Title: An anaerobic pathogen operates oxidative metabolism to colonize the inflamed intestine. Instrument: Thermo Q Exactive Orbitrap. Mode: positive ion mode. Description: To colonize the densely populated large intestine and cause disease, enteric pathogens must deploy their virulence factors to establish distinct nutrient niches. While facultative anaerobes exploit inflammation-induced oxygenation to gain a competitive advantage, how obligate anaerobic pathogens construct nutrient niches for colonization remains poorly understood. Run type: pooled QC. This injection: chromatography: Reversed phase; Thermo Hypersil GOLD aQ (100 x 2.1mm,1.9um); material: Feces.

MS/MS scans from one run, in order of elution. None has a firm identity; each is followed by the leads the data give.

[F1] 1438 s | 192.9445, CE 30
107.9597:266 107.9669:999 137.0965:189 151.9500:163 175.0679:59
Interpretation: Reads as inorganic or metal-containing ion.

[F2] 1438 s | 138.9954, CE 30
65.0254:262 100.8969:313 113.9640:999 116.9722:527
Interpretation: Reads as inorganic or metal-containing ion.

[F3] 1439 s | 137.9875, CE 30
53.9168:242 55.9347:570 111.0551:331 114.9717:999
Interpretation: Reads as inorganic or metal-containing ion.

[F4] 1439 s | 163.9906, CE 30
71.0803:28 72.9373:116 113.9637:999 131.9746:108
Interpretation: Reads as inorganic or metal-containing ion. A better scan would help confirm this.

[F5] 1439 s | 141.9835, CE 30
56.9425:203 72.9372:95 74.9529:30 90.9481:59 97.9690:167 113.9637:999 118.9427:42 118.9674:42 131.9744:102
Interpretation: Reads as inorganic or metal-containing ion. The spectrum may be mixed.

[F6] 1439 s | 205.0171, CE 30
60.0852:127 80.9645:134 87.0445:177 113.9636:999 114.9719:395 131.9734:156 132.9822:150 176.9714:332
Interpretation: Reads as inorganic or metal-containing ion.

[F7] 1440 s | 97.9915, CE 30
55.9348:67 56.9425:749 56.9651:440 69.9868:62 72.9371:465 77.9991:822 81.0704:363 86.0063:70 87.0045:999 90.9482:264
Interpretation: Reads as inorganic or metal-containing ion. A better scan would help confirm this. The spectrum may be mixed.

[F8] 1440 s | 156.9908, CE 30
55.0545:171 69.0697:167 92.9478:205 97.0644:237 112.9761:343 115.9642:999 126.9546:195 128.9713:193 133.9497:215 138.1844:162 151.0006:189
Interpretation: Reads as inorganic or metal-containing ion.

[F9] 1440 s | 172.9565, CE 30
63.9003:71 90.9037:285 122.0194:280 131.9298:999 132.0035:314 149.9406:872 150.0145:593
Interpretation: Reads as inorganic or metal-containing ion. The spectrum may be mixed.

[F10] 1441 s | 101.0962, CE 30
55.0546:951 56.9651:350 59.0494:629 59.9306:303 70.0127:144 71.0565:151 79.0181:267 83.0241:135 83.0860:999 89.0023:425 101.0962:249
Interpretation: Likely formula C6H12O ([M+H]+, ion C6H13O+). The spectrum may be mixed.
Candidates for C6H12O [M+H]+, with the chance of each: Methyl isobutyl ketone, CC(=O)CC(C)C, p=0.34 | 3-Hexen-1-ol, CCC=CCCO, p=0.03 | Ethyl isopropyl ketone, CCC(=O)C(C)C, p=0.03 | something else, p=0.60
Peaks: 55.0546: C4H7+ (C2H6O lost) | 59.0494: C3H7O+ (C3H6 lost) | 83.0860: C6H11+ (H2O lost) | 101.0962: C6H13O+ (precursor)

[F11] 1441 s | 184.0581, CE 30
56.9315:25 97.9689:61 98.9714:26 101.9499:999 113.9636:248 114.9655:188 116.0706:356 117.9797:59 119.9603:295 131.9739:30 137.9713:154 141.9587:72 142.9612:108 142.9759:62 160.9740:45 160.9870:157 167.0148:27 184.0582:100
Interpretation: Reads as inorganic or metal-containing ion. The spectrum may be mixed.

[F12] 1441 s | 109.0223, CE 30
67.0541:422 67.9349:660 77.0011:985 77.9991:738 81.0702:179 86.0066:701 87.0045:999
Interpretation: Formula: undetermined. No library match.

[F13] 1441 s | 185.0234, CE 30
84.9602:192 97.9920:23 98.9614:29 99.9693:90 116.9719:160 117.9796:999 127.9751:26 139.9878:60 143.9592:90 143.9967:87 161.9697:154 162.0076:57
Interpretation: Reads as inorganic or metal-containing ion. The spectrum may be mixed.

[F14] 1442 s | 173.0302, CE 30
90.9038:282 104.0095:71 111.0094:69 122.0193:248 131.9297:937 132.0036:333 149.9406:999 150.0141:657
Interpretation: Reads as inorganic or metal-containing ion. A better scan would help confirm this. The spectrum may be mixed.

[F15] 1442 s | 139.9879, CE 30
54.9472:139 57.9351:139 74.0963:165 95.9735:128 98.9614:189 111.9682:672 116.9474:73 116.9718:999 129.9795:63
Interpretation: Reads as inorganic or metal-containing ion.
